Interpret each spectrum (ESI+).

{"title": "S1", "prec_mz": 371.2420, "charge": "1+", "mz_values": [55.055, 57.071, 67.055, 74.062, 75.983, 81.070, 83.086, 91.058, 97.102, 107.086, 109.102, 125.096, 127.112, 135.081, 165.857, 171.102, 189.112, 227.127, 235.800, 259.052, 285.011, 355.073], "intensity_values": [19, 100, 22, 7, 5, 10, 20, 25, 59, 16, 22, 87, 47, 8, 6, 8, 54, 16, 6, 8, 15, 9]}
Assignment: Ion formula probably C20H35O6+. Estimated probability 0.88. tR 407 s.
Fragment ions: m/z 227.127 C12H19O4+; m/z 189.112 C9H17O4+; m/z 171.102 C9H15O3+; m/z 135.081 C9H11O+; m/z 127.112 C8H15O+; m/z 125.096 C8H13O+; m/z 109.102 C8H13+; m/z 107.086 C8H11+; m/z 97.102 C7H13+; m/z 83.086 C6H11+; m/z 81.070 C6H9+; m/z 67.055 C5H7+; m/z 57.071 C4H9+; m/z 55.055 C4H7+

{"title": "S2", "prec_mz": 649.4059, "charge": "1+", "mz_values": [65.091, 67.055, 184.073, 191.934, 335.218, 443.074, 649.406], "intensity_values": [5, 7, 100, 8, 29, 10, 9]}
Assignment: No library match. Candidate ion formulas, none certain: C35H57N2O9+ (68% of fragment height). Small ions: 67.055 C5H7+. tR 438 s.

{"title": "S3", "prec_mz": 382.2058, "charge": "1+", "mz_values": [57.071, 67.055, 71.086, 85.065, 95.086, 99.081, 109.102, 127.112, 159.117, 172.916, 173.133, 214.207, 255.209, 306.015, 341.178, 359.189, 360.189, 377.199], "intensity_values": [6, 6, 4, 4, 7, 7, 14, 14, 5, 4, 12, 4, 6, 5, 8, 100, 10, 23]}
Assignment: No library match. No formula scored well. Small ions: 173.133 C13H17+, 127.112 C8H15O+, 109.102 C8H13+, 99.081 C6H11O+, 95.086 C7H11+. tR 443 s.

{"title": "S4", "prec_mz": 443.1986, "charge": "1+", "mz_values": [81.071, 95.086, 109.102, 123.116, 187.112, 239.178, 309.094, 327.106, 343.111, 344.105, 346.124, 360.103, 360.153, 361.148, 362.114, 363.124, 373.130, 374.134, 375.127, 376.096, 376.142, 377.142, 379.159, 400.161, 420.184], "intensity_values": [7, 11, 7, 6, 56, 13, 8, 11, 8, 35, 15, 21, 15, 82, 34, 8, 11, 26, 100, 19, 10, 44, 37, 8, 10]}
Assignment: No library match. No formula scored well. Small ions: 109.102 C8H13+, 95.086 C7H11+. tR 449 s.

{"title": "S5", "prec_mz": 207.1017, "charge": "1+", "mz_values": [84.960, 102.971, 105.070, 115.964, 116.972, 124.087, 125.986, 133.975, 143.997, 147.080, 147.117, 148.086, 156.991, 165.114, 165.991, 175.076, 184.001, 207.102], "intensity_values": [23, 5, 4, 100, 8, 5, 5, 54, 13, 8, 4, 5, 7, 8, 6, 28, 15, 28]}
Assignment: Likely calcium adduct ion: CaC6H19N2O3+. Estimated probability 0.52. tR 454 s.

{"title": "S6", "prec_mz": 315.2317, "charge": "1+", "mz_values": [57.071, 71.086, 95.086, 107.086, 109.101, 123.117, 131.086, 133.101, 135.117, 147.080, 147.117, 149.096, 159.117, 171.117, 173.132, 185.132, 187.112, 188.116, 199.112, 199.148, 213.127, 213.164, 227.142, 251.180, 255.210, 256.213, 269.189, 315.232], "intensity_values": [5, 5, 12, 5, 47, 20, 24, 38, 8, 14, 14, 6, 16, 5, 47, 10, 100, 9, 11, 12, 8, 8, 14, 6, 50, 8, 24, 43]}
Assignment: Tentatively Methyl dehydroabietate, COC(=O)C1(C)CCCC2(C)c3ccc(C(C)C)cc3CCC12 or a related isomer (C21H30O2, [M+H]+). Likely class: Prenol lipids. Estimated probability 0.50. tR 463 s.
Fragment ions: m/z 315.232 precursor; m/z 255.210 C19H27+ (loss of C2H4O2); m/z 251.180 C19H23+ (loss of C2H8O2); m/z 227.142 C16H19O+ (loss of C5H12O); m/z 213.164 C16H21+; m/z 213.127 C15H17O+; m/z 199.148 C15H19+; m/z 199.112 C14H15O+; m/z 187.112 C13H15O+; m/z 185.132 C14H17+; m/z 173.132 C13H17+; m/z 171.117 C13H15+; m/z 159.117 C12H15+; m/z 149.096 C10H13O+; m/z 147.117 C11H15+; m/z 147.080 C10H11O+; m/z 135.117 C10H15+; m/z 133.101 C10H13+; m/z 131.086 C10H11+; m/z 123.117 C9H15+; m/z 109.101 C8H13+; m/z 107.086 C8H11+; m/z 95.086 C7H11+; m/z 71.086 C5H11+; m/z 57.071 C4H9+
Structure candidates for C21H30O2 [M+H]+, most likely first: Methyl dehydroabietate, COC(=O)C1(C)CCCC2(C)c3ccc(C(C)C)cc3CCC12: 23%; Cc1cc2c(cc1C(C)C)CCC1C(C)(C(=O)O)CCCC21C: 3%; other: 74%

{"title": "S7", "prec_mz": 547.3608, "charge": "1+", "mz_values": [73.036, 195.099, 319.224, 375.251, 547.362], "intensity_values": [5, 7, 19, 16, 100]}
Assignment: Ion formula probably C30H52NaO7+. Estimated probability 0.83. tR 465 s.
Fragment ions: m/z 547.362 precursor; m/z 375.251 C21H36NaO4+; m/z 319.224 C18H32NaO3+; m/z 195.099 C9H16NaO3+
Structure candidates for C30H52O7 [M+Na]+, most likely first: CC(CO)C1CCC(C)(C2CCC3(C)OC(C4(C)CCC(C5(C)CCC(C(C)(C)O)O5)O4)CCC3O2)O1 (in silico): 6%; CC(C)(O)C1CCC(C)(C2CCC(C)(C3CCC(C4(C)CCC(C5(C)CCC(C(C)(C)O)O5)O4)O3)O2)O1: 5%; other: 89%

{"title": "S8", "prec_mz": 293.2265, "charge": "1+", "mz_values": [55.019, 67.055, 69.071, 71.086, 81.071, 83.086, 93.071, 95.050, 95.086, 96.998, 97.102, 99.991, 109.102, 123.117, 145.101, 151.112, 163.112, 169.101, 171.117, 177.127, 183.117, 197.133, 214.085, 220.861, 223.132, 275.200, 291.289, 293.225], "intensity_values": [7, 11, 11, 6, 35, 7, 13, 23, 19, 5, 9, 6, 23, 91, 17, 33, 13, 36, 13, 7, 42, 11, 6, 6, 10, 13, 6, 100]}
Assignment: Ion formula probably C22H29+. Estimated probability 0.84. tR 466 s.
Fragment ions: m/z 293.225 precursor; m/z 197.133 C15H17+ (loss of C7H12); m/z 183.117 C14H15+; m/z 171.117 C13H15+; m/z 169.101 C13H13+; m/z 145.101 C11H13+; m/z 123.117 C9H15+; m/z 109.102 C8H13+; m/z 97.102 C7H13+; m/z 95.086 C7H11+; m/z 93.071 C7H9+; m/z 83.086 C6H11+; m/z 81.071 C6H9+; m/z 71.086 C5H11+; m/z 69.071 C5H9+; m/z 67.055 C5H7+

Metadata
Instrument: Q Exactive
Method: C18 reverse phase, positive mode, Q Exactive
Run type: blank
Title: ONR Primary - Stool and Plasma
Accession: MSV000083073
